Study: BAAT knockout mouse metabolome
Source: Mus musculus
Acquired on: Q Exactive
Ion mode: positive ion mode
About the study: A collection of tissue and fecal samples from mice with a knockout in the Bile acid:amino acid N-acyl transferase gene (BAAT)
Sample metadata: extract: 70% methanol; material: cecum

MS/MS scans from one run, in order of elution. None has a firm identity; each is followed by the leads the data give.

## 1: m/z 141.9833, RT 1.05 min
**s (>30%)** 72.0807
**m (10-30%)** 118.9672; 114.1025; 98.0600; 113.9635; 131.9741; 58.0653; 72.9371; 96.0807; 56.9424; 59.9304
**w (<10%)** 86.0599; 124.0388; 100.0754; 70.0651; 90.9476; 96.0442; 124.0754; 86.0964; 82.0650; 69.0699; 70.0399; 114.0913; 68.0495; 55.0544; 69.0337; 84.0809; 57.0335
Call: Probably not a sample metabolite as such: chromium adduct ion, CrC2H6N2O2+. This scan alone may not settle the call. Estimated probability 0.70.

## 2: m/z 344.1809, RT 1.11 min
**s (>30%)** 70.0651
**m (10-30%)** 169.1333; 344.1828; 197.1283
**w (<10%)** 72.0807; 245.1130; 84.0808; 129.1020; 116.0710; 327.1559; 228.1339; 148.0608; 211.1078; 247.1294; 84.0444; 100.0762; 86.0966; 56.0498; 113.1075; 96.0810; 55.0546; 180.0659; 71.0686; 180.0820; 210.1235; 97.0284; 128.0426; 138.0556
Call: Likely Pro-Val-Glu, CC(C)C(NC(=O)C1CCCN1)C(=O)NC(CCC(=O)O)C(=O)O or a close isomer (C15H25N3O6, [M+H]+). Estimated probability 0.71.
Structure candidates for C15H25N3O6 [M+H]+, most likely first: Pro-Val-Glu, CC(C)C(NC(=O)C1CCCN1)C(=O)NC(CCC(=O)O)C(=O)O (0.71); none of these (0.29)
Peaks: 70.0651 = C4H8N+; 72.0807 = C4H10N+; 84.0808 = C5H10N+; 116.0710 = C5H10NO2+; 129.1020 = C6H13N2O+; 169.1333 = C9H17N2O+; 197.1283 = C10H17N2O2+; 245.1130 = C10H17N2O5+ loss of C5H9NO; 344.1828 = precursor

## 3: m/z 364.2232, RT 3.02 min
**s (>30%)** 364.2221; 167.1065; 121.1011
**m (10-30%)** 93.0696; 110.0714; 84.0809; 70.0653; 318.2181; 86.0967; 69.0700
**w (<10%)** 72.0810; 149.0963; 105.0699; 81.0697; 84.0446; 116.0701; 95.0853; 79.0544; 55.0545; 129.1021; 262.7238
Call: Tentative composition C19H30N3O4+. Estimated probability 0.72.
Peaks: 55.0545 = C4H7+; 69.0700 = C5H9+; 70.0653 = C4H8N+; 72.0810 = C4H10N+; 79.0544 = C6H7+; 81.0697 = C6H9+; 84.0446 = C4H6NO+; 84.0809 = C5H10N+; 86.0967 = C5H12N+; 93.0696 = C7H9+; 95.0853 = C7H11+; 105.0699 = C8H9+; 110.0714 = C5H8N3+; 116.0701 = C5H10NO2+; 121.1011 = C9H13+; 129.1021 = C6H13N2O+; 149.0963 = C10H13O+; 167.1065 = C10H15O2+; 318.2181 = C18H28N3O2+ loss of CH2O2; 364.2221 = precursor

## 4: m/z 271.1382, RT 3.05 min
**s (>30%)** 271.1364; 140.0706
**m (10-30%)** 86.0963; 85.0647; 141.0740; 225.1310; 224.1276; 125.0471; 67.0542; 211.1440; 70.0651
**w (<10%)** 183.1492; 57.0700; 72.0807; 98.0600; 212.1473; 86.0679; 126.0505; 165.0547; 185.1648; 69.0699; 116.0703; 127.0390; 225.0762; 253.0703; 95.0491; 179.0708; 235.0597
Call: Fragments with one fitting formula: 140.0706 C7H10NO2+, 127.0390 C6H7O3+, 116.0703 C5H10NO2+, 98.0600 C5H8NO+, 95.0491 C6H7O+, 86.0963 C5H12N+, 72.0807 C4H10N+, 70.0651 C4H8N+, 69.0699 C5H9+, 67.0542 C5H7+, 57.0700 C4H9+. Commonly read as 86.0963 (leucine or isoleucine immonium), 70.0651 (proline immonium), though other structures fit. Formula: undetermined. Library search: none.

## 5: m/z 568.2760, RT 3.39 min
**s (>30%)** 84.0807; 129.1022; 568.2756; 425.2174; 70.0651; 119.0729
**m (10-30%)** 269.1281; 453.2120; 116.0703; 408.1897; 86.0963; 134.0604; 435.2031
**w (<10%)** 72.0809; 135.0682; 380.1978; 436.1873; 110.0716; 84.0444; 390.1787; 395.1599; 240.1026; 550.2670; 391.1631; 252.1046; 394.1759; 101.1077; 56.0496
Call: Fragments with one fitting formula: 129.1022 C6H13N2O+, 116.0703 C5H10NO2+, 86.0963 C5H12N+, 84.0807 C5H10N+, 84.0444 C4H6NO+, 72.0809 C4H10N+, 70.0651 C4H8N+. Commonly read as 84.0807 (lysine or pipecolate immonium), 70.0651 (proline immonium), though other structures fit. Ranked ion formulas (unconfirmed): C29H38N5O7+ (score 0.24, explains 100%). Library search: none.

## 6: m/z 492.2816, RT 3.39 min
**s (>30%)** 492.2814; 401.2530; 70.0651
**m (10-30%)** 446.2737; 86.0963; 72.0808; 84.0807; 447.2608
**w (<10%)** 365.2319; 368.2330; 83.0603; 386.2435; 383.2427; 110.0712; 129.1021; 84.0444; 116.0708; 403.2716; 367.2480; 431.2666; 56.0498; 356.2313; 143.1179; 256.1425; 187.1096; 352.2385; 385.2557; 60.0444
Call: Precursor loses CH3NO to 447.2608. Fragments with one fitting formula: 143.1179 C7H15N2O+, 129.1021 C6H13N2O+, 116.0708 C5H10NO2+, 110.0712 C5H8N3+, 86.0963 C5H12N+, 84.0807 C5H10N+, 84.0444 C4H6NO+, 83.0603 C4H7N2+, 72.0808 C4H10N+, 70.0651 C4H8N+, 60.0444 C2H6NO+, 56.0498 C3H6N+. Commonly read as 110.0712 (histidine immonium), 86.0963 (leucine or isoleucine immonium), 84.0807 (lysine or pipecolate immonium), though other structures fit. Formula: undetermined. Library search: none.

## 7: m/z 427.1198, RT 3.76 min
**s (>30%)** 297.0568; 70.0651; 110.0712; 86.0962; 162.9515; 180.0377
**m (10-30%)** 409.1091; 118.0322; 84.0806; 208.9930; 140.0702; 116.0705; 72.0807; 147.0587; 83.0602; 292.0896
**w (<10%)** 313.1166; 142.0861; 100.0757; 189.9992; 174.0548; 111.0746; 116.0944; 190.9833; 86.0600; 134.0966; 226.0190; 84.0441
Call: Precursor loses H2O to 409.1091. Fragments with one fitting formula: 142.0861 C7H12NO2+, 140.0702 C7H10NO2+, 134.0966 C9H12N+, 116.0705 C5H10NO2+, 110.0712 C5H8N3+, 100.0757 C5H10NO+, 86.0962 C5H12N+, 86.0600 C4H8NO+, 84.0806 C5H10N+, 84.0441 C4H6NO+, 83.0602 C4H7N2+, 72.0807 C4H10N+, 70.0651 C4H8N+. Commonly read as 110.0712 (histidine immonium), 86.0962 (leucine or isoleucine immonium), 84.0806 (lysine or pipecolate immonium), though other structures fit. Formula: undetermined. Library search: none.

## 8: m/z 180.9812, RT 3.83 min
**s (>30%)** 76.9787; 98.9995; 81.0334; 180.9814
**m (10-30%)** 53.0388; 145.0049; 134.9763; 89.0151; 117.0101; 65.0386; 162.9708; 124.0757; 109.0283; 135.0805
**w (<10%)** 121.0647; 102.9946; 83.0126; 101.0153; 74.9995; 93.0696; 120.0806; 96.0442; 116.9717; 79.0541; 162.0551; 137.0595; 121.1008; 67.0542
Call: Ion C6H7Cl2O2+, likely [M+H]+ of C6H6Cl2O2; structure open. Estimated probability 0.81.
Structure candidates for C6H6Cl2O2 [M+H]+, most likely first: 1,6-dichlorohex-3-ene-2,5-dione, O=C(C=CC(=O)CCl)CCl (0.17); none of these (0.83)
Peaks: 53.0388 = C4H5+; 65.0386 = C5H5+; 74.9995 = C3H4Cl+; 76.9787 = C2H2ClO+; 81.0334 = C5H5O+ loss of CH2Cl2O; 83.0126 = C4H3O2+ loss of C2H4Cl2; 89.0151 = C4H6Cl+ loss of C2HClO2; 98.9995 = C5H4Cl+ loss of CH3ClO2; 101.0153 = C5H6Cl+ loss of CHClO2; 102.9946 = C4H4ClO+ loss of C2H3ClO; 117.0101 = C5H6ClO+ loss of CHClO; 134.9763 = C5H5Cl2+ loss of CH2O2; 145.0049 = C6H6ClO2+ loss of HCl; 162.9708 = C6H5Cl2O+ loss of H2O; 180.9814 = precursor

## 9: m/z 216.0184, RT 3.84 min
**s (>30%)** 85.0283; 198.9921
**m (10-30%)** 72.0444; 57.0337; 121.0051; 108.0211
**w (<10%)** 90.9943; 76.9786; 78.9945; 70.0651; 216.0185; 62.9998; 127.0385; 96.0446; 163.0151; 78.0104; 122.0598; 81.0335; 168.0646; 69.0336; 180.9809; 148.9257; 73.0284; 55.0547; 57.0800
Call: Likely metal adduct ion. Estimated probability 0.52.

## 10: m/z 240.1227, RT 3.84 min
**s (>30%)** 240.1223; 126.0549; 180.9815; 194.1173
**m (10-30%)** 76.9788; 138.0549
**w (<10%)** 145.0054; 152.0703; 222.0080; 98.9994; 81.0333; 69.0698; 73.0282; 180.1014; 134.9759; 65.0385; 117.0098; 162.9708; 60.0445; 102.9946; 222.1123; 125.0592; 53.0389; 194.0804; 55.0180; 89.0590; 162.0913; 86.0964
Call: Ion C12H18NO4+, likely [M+H]+ of C12H17NO4; structure open. Class: Carboxylic acids and derivatives. This scan alone may not settle the call. Estimated probability 0.93.
Peaks: 53.0389 = C4H5+; 55.0180 = C3H3O+; 60.0445 = C2H6NO+; 65.0385 = C5H5+; 69.0698 = C5H9+; 73.0282 = C3H5O2+; 81.0333 = C5H5O+; 86.0964 = C5H12N+; 89.0590 = C4H9O2+; 125.0592 = C7H9O2+; 126.0549 = C6H8NO2+; 138.0549 = C7H8NO2+; 152.0703 = C8H10NO2+ loss of C4H8O2; 162.0913 = C10H12NO+ loss of C2H6O3; 180.1014 = C10H14NO2+ loss of C2H4O2; 194.0804 = C10H12NO3+ loss of C2H6O; 194.1173 = C11H16NO2+ loss of CH2O2; 222.1123 = C12H16NO3+ loss of H2O; 240.1223 = precursor

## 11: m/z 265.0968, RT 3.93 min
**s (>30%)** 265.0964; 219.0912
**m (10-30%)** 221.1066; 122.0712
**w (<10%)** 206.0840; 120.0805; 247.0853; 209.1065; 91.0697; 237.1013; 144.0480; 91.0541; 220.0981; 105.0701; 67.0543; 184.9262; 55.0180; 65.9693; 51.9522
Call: Ion C16H13N2O2+, likely [M+H]+ of C16H12N2O2; structure open. Estimated probability 0.82.
Peaks: 55.0180 = C3H3O+; 67.0543 = C5H7+; 91.0541 = C7H7+; 105.0701 = C8H9+; 206.0840 = C14H10N2+•; 209.1065 = C14H13N2+ loss of C2O2; 219.0912 = C15H11N2+ loss of CH2O2; 221.1066 = C15H13N2+ loss of CO2; 237.1013 = C15H13N2O+ loss of CO; 247.0853 = C16H11N2O+ loss of H2O; 265.0964 = precursor

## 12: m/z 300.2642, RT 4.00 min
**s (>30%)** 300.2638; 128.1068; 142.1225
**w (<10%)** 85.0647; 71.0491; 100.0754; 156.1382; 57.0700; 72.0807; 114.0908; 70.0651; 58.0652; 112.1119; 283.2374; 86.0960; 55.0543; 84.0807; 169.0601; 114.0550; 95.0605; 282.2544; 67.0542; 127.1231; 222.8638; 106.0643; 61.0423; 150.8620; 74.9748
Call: Tentative composition C16H34N3O2+. This scan alone may not settle the call. Estimated probability 0.89.
Peaks: 57.0700 = C4H9+; 71.0491 = C4H7O+; 72.0807 = C4H10N+; 85.0647 = C5H9O+; 100.0754 = C5H10NO+; 114.0908 = C6H12NO+; 128.1068 = C7H14NO+; 142.1225 = C8H16NO+; 156.1382 = C9H18NO+; 300.2638 = precursor

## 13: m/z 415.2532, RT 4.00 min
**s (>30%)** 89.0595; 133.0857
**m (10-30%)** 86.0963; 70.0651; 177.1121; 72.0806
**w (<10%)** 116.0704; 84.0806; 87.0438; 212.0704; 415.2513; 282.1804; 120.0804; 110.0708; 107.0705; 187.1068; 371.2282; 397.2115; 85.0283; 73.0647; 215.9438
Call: Fragments with one fitting formula: 133.0857 C6H13O3+, 116.0704 C5H10NO2+, 89.0595 C4H9O2+, 86.0963 C5H12N+, 84.0806 C5H10N+, 72.0806 C4H10N+, 70.0651 C4H8N+. Commonly read as 133.0857 (polyethylene glycol unit), 89.0595 (polyethylene glycol unit), 86.0963 (leucine or isoleucine immonium), though other structures fit. Formula: undetermined. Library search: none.

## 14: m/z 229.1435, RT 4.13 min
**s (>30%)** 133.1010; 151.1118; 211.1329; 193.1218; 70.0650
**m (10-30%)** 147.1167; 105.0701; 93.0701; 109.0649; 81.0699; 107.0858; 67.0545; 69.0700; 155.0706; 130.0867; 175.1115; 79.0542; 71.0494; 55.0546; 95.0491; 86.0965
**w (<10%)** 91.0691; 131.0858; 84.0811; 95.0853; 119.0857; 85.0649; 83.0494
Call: Precursor loses H2O to 211.1329, 2 H2O to 193.1218, 3 H2O to 175.1115. Fragments with one fitting formula: 155.0706 C8H11O3+, 151.1118 C10H15O+, 109.0649 C7H9O+, 107.0858 C8H11+, 95.0853 C7H11+, 95.0491 C6H7O+, 93.0701 C7H9+, 86.0965 C5H12N+, 85.0649 C5H9O+, 84.0811 C5H10N+, 83.0494 C5H7O+, 81.0699 C6H9+, 79.0542 C6H7+, 71.0494 C4H7O+, 70.0650 C4H8N+, 69.0700 C5H9+, 67.0545 C5H7+, 55.0546 C4H7+. Commonly read as 70.0650 (proline immonium), though other structures fit. Formula: undetermined. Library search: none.

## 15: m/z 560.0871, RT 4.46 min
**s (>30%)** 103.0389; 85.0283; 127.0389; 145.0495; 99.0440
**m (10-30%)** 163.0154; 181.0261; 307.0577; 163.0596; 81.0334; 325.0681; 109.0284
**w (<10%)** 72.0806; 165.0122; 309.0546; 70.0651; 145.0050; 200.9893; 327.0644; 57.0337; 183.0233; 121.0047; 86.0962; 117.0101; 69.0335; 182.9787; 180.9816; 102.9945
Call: Fragments with one fitting formula: 145.0495 C6H9O4+, 127.0389 C6H7O3+, 109.0284 C6H5O2+, 103.0389 C4H7O3+, 99.0440 C5H7O2+, 86.0962 C5H12N+, 85.0283 C4H5O2+, 81.0334 C5H5O+, 72.0806 C4H10N+, 70.0651 C4H8N+, 69.0335 C4H5O+, 57.0337 C3H5O+. Formula: undetermined. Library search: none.

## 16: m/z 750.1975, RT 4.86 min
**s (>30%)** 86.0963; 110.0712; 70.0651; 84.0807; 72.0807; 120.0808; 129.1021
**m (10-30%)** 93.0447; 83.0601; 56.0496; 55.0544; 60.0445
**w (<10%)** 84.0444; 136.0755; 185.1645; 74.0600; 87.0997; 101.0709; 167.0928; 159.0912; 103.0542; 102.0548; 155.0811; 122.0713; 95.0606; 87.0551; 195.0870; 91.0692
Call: Fragments with one fitting formula: 167.0928 C7H11N4O+, 159.0912 C10H11N2+, 155.0811 C7H11N2O2+, 136.0755 C8H10NO+, 129.1021 C6H13N2O+, 120.0808 C8H10N+, 110.0712 C5H8N3+, 103.0542 C8H7+, 102.0548 C4H8NO2+, 101.0709 C4H9N2O+, 93.0447 C5H5N2+, 86.0963 C5H12N+, 84.0807 C5H10N+, 84.0444 C4H6NO+, 83.0601 C4H7N2+, 74.0600 C3H8NO+, 72.0807 C4H10N+, 70.0651 C4H8N+, 60.0445 C2H6NO+, 56.0496 C3H6N+, 55.0544 C4H7+. Commonly read as 120.0808 (phenylalanine immonium), 110.0712 (histidine immonium), 86.0963 (leucine or isoleucine immonium), though other structures fit. Formula: undetermined. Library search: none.

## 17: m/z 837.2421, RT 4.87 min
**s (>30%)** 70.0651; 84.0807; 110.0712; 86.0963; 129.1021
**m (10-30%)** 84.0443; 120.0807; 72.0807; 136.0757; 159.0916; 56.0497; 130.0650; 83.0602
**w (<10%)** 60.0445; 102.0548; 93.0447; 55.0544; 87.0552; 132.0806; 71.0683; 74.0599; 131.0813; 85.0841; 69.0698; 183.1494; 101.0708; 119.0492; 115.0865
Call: Fragments with one fitting formula: 159.0916 C10H11N2+, 136.0757 C8H10NO+, 130.0650 C9H8N+, 129.1021 C6H13N2O+, 120.0807 C8H10N+, 110.0712 C5H8N3+, 102.0548 C4H8NO2+, 93.0447 C5H5N2+, 86.0963 C5H12N+, 84.0807 C5H10N+, 84.0443 C4H6NO+, 83.0602 C4H7N2+, 72.0807 C4H10N+, 70.0651 C4H8N+, 60.0445 C2H6NO+, 56.0497 C3H6N+, 55.0544 C4H7+. Commonly read as 136.0757 (tyrosine immonium), 120.0807 (phenylalanine immonium), 110.0712 (histidine immonium), though other structures fit. Formula: undetermined. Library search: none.

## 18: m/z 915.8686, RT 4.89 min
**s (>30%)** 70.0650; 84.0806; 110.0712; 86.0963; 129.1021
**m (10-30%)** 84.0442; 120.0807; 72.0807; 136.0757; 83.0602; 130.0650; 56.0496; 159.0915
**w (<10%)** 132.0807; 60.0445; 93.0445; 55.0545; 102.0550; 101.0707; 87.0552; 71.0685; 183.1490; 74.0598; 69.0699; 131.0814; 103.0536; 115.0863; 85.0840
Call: Fragments with one fitting formula: 159.0915 C10H11N2+, 136.0757 C8H10NO+, 132.0807 C9H10N+, 130.0650 C9H8N+, 129.1021 C6H13N2O+, 120.0807 C8H10N+, 110.0712 C5H8N3+, 102.0550 C4H8NO2+, 93.0445 C5H5N2+, 86.0963 C5H12N+, 84.0806 C5H10N+, 84.0442 C4H6NO+, 83.0602 C4H7N2+, 72.0807 C4H10N+, 70.0650 C4H8N+, 60.0445 C2H6NO+, 56.0496 C3H6N+, 55.0545 C4H7+. Commonly read as 120.0807 (phenylalanine immonium), 110.0712 (histidine immonium), 86.0963 (leucine or isoleucine immonium), though other structures fit. Formula: undetermined. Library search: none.

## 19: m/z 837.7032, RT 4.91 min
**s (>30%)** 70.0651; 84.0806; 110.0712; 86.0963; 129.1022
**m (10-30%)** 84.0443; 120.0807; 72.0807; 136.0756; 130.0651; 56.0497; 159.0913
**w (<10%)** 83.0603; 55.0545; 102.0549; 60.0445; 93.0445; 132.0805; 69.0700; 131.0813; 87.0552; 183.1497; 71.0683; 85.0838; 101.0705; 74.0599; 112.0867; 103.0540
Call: Fragments with one fitting formula: 159.0913 C10H11N2+, 136.0756 C8H10NO+, 132.0805 C9H10N+, 130.0651 C9H8N+, 129.1022 C6H13N2O+, 120.0807 C8H10N+, 110.0712 C5H8N3+, 102.0549 C4H8NO2+, 93.0445 C5H5N2+, 86.0963 C5H12N+, 84.0806 C5H10N+, 84.0443 C4H6NO+, 83.0603 C4H7N2+, 72.0807 C4H10N+, 70.0651 C4H8N+, 60.0445 C2H6NO+, 56.0497 C3H6N+, 55.0545 C4H7+. Commonly read as 136.0756 (tyrosine immonium), 120.0807 (phenylalanine immonium), 110.0712 (histidine immonium), though other structures fit. Formula: undetermined. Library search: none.
